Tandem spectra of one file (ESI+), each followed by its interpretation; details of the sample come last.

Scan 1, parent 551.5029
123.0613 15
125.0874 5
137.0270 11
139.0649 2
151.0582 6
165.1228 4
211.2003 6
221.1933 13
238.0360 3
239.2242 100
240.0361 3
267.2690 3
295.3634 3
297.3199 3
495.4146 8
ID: Composition C35H67O4+; not identified further. This scan alone may not settle the call. Much of the strong signal is not assigned to this ion. Retention 1415 s.

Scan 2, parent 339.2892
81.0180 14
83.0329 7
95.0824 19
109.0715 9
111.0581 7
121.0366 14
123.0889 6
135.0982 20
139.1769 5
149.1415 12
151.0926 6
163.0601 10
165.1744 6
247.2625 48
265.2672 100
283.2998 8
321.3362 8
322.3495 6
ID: Composition C21H39O3+; not identified further. This scan alone may not settle the call. Much of the strong signal is not assigned to this ion. Retention 1418 s.

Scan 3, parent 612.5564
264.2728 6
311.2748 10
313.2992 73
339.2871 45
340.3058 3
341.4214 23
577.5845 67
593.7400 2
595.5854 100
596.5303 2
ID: Tentative composition C37H74NO5+. Retention 1424 s.

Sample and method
Source: Homo sapiens
Acquired on: LTQ Orbitrap Velos
Material: cultured cells (lipid extract)
Treatment: vehicle (DMSO)
Strain: Huh7 cell line
Time: 72 h
Method: positive ion mode lipidomics, LC-MS/MS
Data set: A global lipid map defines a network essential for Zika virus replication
Tags: lipidomics, Zika virus
